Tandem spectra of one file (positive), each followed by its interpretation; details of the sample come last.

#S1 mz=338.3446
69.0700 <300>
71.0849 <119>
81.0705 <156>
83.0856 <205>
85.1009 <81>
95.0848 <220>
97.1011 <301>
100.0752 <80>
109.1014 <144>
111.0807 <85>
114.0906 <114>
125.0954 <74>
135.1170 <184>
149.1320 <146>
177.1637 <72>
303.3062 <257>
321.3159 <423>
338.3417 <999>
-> A weak lead: FA 22:1 amide, C22H43NO, [M+H]+. Confidence 0.51. Retention 316 s.
Fragment ions: 69.0700: C5H9+; 71.0849: C5H11+; 81.0705: C6H9+; 83.0856: C6H11+; 85.1009: C6H13+; 95.0848: C7H11+; 97.1011: C7H13+; 100.0752: C5H10NO+; 109.1014: C8H13+; 111.0807: C7H11O+; 114.0906: C6H12NO+; 125.0954: C8H13O+; 135.1170: C10H15+; 149.1320: C11H17+; 177.1637: C13H21+; 338.3417: C22H44NO+ precursor

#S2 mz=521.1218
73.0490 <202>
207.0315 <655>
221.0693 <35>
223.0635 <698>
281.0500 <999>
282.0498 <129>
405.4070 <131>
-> Reads as siloxane background ion. Confidence 0.95. Retention 298 s.

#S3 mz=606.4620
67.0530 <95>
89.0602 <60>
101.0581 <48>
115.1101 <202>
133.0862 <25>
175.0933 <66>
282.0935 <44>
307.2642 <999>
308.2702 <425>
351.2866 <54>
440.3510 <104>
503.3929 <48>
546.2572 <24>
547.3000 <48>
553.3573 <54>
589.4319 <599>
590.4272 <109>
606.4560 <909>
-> Best ion formula, uncertain: C30H65NNaO9+. Another ion of the same compound would help confirm this. Retention 231 s.

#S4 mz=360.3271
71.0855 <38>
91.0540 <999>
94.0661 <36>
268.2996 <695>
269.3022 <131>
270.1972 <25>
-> A weak lead: FA 22:1 amide, C22H43NO, [M+Na]+. Another ion of the same compound would help confirm this. Confidence 0.90. Retention 317 s.
Fragment ions: 91.0540: C7H7+; 268.2996: C18H38N+ loss of C4H5NaO

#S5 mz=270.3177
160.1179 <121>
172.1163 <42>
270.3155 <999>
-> The ion is C18H40N+. A better scan would help confirm this. Retention 304 s.

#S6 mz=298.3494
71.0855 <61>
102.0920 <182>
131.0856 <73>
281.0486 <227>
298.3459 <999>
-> Best ion formula, uncertain: C20H44N+. Retention 292 s.

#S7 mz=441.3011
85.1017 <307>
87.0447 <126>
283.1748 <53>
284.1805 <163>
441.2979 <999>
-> Tentatively Diisononyl phthalate, CC(C)CCCCCCOC(=O)c1ccccc1C(=O)OCCCCCCC(C)C or a related isomer (C26H42O4, [M+Na]+). Class: Benzene and substituted derivatives. Another ion of the same compound would help confirm this. Confidence 0.54. Retention 313 s.
Fragment ions: 85.1017: C6H13+; 87.0447: C4H7O2+; 441.2979: C26H42NaO4+ precursor

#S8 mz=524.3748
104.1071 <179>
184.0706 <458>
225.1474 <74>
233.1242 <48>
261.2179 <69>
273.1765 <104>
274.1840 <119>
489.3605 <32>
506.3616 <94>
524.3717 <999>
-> The ion is C26H55NO7P+. Retention 243 s.

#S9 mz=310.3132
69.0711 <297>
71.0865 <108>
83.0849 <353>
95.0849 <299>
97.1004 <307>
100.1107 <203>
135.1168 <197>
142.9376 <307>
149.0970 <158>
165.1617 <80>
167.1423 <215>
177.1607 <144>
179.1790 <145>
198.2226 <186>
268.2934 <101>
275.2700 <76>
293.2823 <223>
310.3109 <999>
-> The ion is C20H40NO+. Retention 286 s.

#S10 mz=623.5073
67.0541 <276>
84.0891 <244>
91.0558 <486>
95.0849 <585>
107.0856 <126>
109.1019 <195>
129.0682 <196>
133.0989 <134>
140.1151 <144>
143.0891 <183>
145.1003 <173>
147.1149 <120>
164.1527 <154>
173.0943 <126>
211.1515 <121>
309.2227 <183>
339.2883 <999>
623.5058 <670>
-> Best ion formula, uncertain: C41H67O4+. A better scan would help confirm this. Confidence 0.69. Retention 320 s.
Fragment ions: 67.0541: C5H7+; 95.0849: C7H11+; 107.0856: C8H11+; 109.1019: C8H13+; 145.1003: C11H13+; 339.2883: C21H39O3+; 623.5058: C41H67O4+ precursor

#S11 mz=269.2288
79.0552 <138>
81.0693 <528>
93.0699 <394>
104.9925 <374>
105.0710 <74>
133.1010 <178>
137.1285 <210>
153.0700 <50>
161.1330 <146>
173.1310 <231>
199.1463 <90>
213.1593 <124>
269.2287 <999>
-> Fragments with one fitting formula: 81.0693 C6H9+. Formula: undetermined. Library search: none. Retention 303 s.

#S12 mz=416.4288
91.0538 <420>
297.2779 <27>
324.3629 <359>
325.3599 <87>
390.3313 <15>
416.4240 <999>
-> Tentatively benzyl-icosyl-dimethylazanium, CCCCCCCCCCCCCCCCCCCC[N+](C)(C)Cc1ccccc1 or a related isomer (C29H54N, [M]+). Class: Benzene and substituted derivatives. Confidence 0.51. Retention 285 s.
Possible structures (probability): 0.30 benzyl-icosyl-dimethylazanium, CCCCCCCCCCCCCCCCCCCC[N+](C)(C)Cc1ccccc1 as [M]+; 0.05 N-benzyldocosan-1-amine, CCCCCCCCCCCCCCCCCCCCCCNCc1ccccc1 as [M+H]+; 0.65 not listed
Fragment ions: 91.0538: C7H7+; 324.3629: C22H46N+ loss of C7H8; 416.4240: C29H54N+ precursor

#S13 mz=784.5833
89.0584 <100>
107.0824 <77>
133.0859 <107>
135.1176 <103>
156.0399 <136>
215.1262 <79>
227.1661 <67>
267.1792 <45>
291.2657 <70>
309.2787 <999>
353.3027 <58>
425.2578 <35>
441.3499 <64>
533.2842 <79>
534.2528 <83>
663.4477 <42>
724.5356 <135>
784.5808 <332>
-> C40H82NO13+; most likely C40H78O13 as [M+NH4]+. No structure assigned. A better scan would help confirm this. Confidence 0.91. Retention 243 s.
Possible structures for C40H78O13 [M+NH4]+ (probability): 0.18 CCCCCCCCC=CCCCCCCCC(=O)OCCOCCOCCOCCOCCOCCOCCOCCOCCOCCOCCO (in silico); 0.82 not listed
Fragment ions: 133.0859: C6H13O3+; 135.1176: C10H15+; 267.1792: C12H27O6+; 309.2787: C20H37O2+; 784.5808: C40H82NO13+ precursor

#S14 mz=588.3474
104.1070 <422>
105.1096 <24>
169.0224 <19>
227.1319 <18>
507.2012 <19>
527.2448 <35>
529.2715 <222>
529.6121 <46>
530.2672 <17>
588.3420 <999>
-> Best ion formula, uncertain: C28H56KNO7P+. Another ion of the same compound would help confirm this. Confidence 0.63. Retention 254 s.
Fragment ions: 104.1070: C5H14NO+; 588.3420: C28H56KNO7P+ precursor

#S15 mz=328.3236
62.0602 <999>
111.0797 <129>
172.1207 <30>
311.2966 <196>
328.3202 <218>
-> Tentatively NAE 18:0, CCCCCCCCCCCCCCCCCC(=O)NCCO or a related isomer (C20H41NO2, [M+H]+). Confidence 0.66. Retention 277 s.
Possible structures for C20H41NO2 [M+H]+ (probability): 0.66 NAE 18:0, CCCCCCCCCCCCCCCCCC(=O)NCCO; 0.34 not listed
Fragment ions: 62.0602: C2H8NO+; 111.0797: C7H11O+; 328.3202: C20H42NO2+ precursor

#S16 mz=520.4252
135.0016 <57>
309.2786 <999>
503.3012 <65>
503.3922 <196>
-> The ion is C28H58NO7+. A better scan would help confirm this. Some main peaks are unassigned, so the spectrum may be mixed. Retention 264 s.

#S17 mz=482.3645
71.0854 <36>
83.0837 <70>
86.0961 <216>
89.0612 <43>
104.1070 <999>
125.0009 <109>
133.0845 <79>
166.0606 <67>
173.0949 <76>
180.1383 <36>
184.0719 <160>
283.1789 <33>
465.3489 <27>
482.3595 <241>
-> A weak lead: LPC O-16:0, C24H52NO6P, [M+H]+. Another ion of the same compound would help confirm this. Confidence 0.58. Retention 231 s.
Fragment ions: 86.0961: C5H12N+; 104.1070: C5H14NO+; 173.0949: C12H13O+; 482.3595: C24H53NO6P+ precursor

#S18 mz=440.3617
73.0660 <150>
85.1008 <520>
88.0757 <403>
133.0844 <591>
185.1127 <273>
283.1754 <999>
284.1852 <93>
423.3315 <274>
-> Best ion formula, uncertain: C22H50NO7+. Confidence 0.72. Retention 278 s.
Fragment ions: 85.1008: C6H13+; 283.1754: C12H27O7+; 423.3315: C22H47O7+ loss of NH3

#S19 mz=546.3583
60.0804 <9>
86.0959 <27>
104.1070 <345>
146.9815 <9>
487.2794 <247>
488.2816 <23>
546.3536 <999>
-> A weak lead: LPC 18:0, C26H54NO7P, [M+Na]+. Confidence 0.62. Retention 248 s.
Fragment ions: 86.0959: C5H12N+; 104.1070: C5H14NO+; 487.2794: C23H45NaO7P+ loss of C3H9N; 546.3536: C26H54NNaO7P+ precursor

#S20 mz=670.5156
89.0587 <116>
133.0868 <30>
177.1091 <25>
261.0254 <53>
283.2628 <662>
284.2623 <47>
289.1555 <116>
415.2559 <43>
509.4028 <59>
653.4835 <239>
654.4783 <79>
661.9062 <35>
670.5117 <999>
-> Tentatively CCCCCCCCCCCCCCCC(=O)OCCOCCOCCOCCOCCOCCOCCOCCOCCO or a related isomer (C34H68O11, [M+NH4]+). Class: Fatty Acyls. Confidence 0.67. Retention 242 s.
Possible structures for C34H68O11 [M+NH4]+ (probability): 0.67 CCCCCCCCCCCCCCCC(=O)OCCOCCOCCOCCOCCOCCOCCOCCOCCO; 0.33 not listed
Fragment ions: 89.0587: C4H9O2+; 283.2628: C18H35O2+; 509.4028: C27H57O8+; 653.4835: C34H69O11+ loss of NH3; 654.4783: C33H68NO11+ loss of CH4; 670.5117: C34H72NO11+ precursor

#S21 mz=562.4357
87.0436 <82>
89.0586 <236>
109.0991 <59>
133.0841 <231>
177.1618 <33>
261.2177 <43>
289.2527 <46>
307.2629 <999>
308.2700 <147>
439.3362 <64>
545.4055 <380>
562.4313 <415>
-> Tentatively CCCCCC=CCC=CCCCCCCCC(=O)OCCOCCOCCOCCOCCOCCO or a related isomer (C30H56O8, [M+NH4]+). Confidence 0.62. Retention 235 s.
Possible structures for C30H56O8 [M+NH4]+ (probability): 0.62 CCCCCC=CCC=CCCCCCCCC(=O)OCCOCCOCCOCCOCCOCCO; 0.38 not listed
Fragment ions: 87.0436: C4H7O2+; 289.2527: C20H33O+; 307.2629: C20H35O2+; 545.4055: C30H57O8+ loss of NH3; 562.4313: C30H60NO8+ precursor

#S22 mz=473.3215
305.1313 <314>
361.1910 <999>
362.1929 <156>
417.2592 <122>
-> Best ion formula, uncertain: C29H46O3P+. A better scan would help confirm this. Confidence 0.71. Retention 309 s.
Possible structures for C29H45O3P [M+H]+ (probability): 0.20 CC(C)(C)c1ccc(OP(C)(=O)Oc2ccc(C(C)(C)C)cc2C(C)(C)C)c(C(C)(C)C)c1; 0.07 bis(2,4-ditert-butylphenyl) methyl phosphite, COP(Oc1ccc(C(C)(C)C)cc1C(C)(C)C)Oc1ccc(C(C)(C)C)cc1C(C)(C)C; 0.03 Cc1cc(C(C)(C)C)c(OP(O)Oc2ccc(C(C)(C)C)cc2C(C)(C)C)c(C(C)(C)C)c1; 0.70 not listed
Fragment ions: 361.1910: C21H30O3P+

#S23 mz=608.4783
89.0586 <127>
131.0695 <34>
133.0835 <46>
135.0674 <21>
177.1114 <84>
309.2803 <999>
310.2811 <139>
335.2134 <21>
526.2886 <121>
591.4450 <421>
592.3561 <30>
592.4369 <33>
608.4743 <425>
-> The ion is C32H66NO9+. A better scan would help confirm this. Retention 256 s.

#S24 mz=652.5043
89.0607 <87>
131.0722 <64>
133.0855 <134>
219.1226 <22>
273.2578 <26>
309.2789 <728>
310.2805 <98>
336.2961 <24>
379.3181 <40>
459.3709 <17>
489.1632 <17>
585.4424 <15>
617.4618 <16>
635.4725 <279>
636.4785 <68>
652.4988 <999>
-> Tentatively CCCCCCCCC=CCCCCCCCC(=O)OCCOCCOCCOCCOCCOCCOCCOCCO or a related isomer (C34H66O10, [M+NH4]+). Class: Fatty Acyls. Confidence 0.58. Retention 251 s.
Possible structures for C34H66O10 [M+NH4]+ (probability): 0.58 CCCCCCCCC=CCCCCCCCC(=O)OCCOCCOCCOCCOCCOCCOCCOCCO; 0.42 not listed
Fragment ions: 309.2789: C20H37O2+; 635.4725: C34H67O10+ loss of NH3; 652.4988: C34H70NO10+ precursor

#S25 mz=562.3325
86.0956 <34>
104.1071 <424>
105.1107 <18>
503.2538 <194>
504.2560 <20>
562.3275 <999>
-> A weak lead: LPC 18:0, C26H54NO7P, [M+K]+. Confidence 0.56. Retention 249 s.
Fragment ions: 86.0956: C5H12N+; 104.1071: C5H14NO+; 503.2538: C23H45KO7P+ loss of C3H9N; 562.3275: C26H54KNO7P+ precursor

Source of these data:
MS platform: 6560 Q-TOF LC/MS
Preparation in this study: Lipid extraction of zebrafish liver; LC-MS/MS on an Agilent 6560 ion mobility Q-TOF, MS2 acquisition of pooled QC samples.
Study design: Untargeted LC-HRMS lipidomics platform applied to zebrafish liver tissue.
Sample metadata: run type: pooled QC
Data set: Lipidomics of zebrafish liver tissues
